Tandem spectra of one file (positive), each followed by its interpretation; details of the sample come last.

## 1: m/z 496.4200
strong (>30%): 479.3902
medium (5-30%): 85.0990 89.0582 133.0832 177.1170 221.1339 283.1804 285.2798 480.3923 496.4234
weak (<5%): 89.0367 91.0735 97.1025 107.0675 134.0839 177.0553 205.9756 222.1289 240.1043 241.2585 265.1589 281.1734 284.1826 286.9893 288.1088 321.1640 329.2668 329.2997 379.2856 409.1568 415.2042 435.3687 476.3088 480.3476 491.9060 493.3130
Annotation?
Mass differences fit NH3 to 479.3902. Ion formula probably C26H58NO7+. This scan alone may not settle the call. RT 9.6 min.
Ranked candidates for C26H54O7 [M+NH4]+: 24% 3,6,9,12,15,18-Hexaoxadotriacontan-1-ol, CCCCCCCCCCCCCCOCCOCCOCCOCCOCCOCCO | 76% not listed

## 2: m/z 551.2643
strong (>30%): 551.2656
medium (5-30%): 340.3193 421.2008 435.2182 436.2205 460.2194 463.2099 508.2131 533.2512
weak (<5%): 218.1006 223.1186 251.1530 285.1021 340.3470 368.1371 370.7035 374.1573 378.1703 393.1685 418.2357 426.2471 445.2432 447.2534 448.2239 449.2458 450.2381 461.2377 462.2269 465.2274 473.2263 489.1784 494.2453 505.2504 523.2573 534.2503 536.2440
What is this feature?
Mass differences fit H2O to 533.2512. Tentative formulas, best first: C33H35N4O4+ 0.15. RT 9.5 min.

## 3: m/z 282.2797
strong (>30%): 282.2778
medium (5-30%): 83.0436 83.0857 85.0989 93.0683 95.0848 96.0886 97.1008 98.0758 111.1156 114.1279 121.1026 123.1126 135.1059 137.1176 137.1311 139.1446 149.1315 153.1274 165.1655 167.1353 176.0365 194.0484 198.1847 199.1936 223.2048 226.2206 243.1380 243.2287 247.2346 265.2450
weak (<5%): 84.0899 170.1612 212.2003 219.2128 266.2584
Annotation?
Mass differences fit C3H9N to 223.2048. Main product ions: 97.1008 C7H13+, 83.0857 C6H11+. Ion formula probably C18H36NO+. RT 9.4 min.

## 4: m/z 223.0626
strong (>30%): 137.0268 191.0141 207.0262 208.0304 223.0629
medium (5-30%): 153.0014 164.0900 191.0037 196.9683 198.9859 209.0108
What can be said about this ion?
Reads as siloxane background ion. This scan alone may not settle the call. RT 9.2 min.

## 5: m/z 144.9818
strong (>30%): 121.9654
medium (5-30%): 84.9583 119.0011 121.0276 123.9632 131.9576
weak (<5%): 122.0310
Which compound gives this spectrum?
Reads as inorganic or metal-containing ion. RT 9.3 min.

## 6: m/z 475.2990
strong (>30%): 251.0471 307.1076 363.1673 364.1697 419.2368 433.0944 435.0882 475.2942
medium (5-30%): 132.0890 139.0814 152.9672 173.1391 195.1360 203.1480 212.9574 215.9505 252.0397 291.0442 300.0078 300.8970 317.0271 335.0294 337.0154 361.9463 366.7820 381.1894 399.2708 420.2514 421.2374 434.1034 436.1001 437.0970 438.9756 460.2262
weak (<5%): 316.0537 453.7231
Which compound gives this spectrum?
Mass differences fit C4H8 to 419.2368. Ion formula C28H44O4P+; adduct and structure open. This scan alone may not settle the call. Some main peaks are unassigned, so the spectrum may be mixed. RT 9.3 min.

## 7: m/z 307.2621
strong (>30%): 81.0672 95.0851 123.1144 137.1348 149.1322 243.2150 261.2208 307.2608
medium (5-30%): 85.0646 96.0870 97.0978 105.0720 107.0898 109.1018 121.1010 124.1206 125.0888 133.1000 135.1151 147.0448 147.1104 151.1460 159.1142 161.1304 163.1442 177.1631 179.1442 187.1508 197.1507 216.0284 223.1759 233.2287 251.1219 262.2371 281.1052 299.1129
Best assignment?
Mass differences fit C2H6O to 261.2208. Ion formula C20H35O2+; adduct and structure open. This scan alone may not settle the call. Some main peaks are unassigned, so the spectrum may be mixed. RT 9.2 min.

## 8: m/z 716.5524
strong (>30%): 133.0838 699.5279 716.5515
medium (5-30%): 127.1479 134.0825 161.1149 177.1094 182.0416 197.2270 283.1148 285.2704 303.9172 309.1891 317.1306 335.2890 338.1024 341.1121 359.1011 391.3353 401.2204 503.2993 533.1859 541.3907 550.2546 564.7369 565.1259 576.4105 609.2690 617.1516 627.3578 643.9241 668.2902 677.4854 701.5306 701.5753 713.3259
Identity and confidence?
Mass differences fit NH3 to 699.5279. Low-mass fragments fit 127.1479 C9H19+. Tentative formulas, best first: C42H74N3O6+ 0.11. RT 9.5 min.

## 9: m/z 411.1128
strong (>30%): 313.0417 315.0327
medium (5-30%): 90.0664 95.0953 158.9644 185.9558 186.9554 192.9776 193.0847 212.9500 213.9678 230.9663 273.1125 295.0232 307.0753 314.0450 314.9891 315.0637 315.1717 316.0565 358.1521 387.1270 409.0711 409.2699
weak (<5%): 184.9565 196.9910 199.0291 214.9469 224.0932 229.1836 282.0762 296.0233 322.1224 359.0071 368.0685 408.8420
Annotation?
Fragment formulas: 315.0327 C18H13Cl2O+, 273.1125 C16H17O4+, 212.9500 C9H3Cl2O2+, 193.0847 C11H13O3+. Ion formula C21H25Cl2O4+; adduct and structure open. RT 9.3 min.

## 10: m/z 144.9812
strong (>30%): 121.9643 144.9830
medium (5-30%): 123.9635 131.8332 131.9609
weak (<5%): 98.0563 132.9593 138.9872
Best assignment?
Reads as inorganic or metal-containing ion. RT 9.7 min.

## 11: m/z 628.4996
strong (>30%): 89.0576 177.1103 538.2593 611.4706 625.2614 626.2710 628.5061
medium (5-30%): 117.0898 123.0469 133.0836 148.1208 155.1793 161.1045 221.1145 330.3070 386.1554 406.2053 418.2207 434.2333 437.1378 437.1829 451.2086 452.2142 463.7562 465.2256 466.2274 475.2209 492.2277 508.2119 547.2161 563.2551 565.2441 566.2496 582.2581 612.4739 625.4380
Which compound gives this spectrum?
Mass differences fit NH3 to 611.4706. Low-mass fragments fit 155.1793 C11H23+. RT 9.5 min.

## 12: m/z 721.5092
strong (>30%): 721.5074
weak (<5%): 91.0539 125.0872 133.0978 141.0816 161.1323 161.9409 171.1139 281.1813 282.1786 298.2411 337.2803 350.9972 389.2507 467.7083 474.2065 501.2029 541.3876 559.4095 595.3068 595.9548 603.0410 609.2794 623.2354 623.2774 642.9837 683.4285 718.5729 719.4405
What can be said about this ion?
Low-mass fragments fit 161.1323 C12H17+, 91.0539 C7H7+. Possible markers: 91.0539 (benzyl or tropylium). RT 9.4 min.

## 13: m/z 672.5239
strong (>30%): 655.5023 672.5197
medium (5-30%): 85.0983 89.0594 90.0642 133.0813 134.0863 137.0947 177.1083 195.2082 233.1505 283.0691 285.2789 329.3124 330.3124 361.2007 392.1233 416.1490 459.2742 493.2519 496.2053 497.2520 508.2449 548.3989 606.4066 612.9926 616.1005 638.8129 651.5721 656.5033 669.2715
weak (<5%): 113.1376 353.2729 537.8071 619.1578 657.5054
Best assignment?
Fragment formulas: 655.5023 C34H71O11+, 285.2789 C18H37O2+, 89.0594 C4H9O2+. Ion formula probably C34H74NO11+. RT 9.5 min.

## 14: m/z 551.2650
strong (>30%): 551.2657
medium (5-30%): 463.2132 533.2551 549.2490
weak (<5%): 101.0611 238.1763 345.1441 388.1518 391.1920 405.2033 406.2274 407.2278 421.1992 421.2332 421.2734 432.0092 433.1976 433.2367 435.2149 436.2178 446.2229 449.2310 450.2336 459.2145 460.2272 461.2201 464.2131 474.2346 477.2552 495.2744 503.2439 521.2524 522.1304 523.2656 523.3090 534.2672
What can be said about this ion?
Mass differences fit H2O to 533.2551, CO to 523.2656, CH2O to 521.2524, C6H10O4 to 405.2033. Tentative formulas, best first: C33H35N4O4+ 0.19. RT 9.2 min.

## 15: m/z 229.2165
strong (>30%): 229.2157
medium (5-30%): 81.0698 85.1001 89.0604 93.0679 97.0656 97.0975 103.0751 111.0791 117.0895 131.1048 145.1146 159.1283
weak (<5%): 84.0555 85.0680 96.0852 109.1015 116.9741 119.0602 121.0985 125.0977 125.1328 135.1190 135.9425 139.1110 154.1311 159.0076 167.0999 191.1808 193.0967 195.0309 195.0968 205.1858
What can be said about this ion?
Fragment formulas: 103.0751 C5H11O2+, 85.1001 C6H13+. Ion C14H29O2+, likely [M+H]+ of C14H28O2; structure open. RT 9.0 min.

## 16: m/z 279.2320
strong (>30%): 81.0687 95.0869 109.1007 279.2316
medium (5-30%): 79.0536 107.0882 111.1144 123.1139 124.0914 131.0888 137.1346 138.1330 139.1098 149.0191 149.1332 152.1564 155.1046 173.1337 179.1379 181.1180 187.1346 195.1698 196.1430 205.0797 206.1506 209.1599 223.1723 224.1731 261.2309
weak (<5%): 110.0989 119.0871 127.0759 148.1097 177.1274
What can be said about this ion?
Assigned ions: 109.1007 C8H13+, 81.0687 C6H9+, 79.0536 C6H7+. Ion C18H31O2+, likely [M+H]+ of C18H30O2; structure open. RT 9.0 min.

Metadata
Organism listed for the study: Citrus sinensis
Instrument: maXis 4G
Material: leaf
Extract: ethanol
Dataset: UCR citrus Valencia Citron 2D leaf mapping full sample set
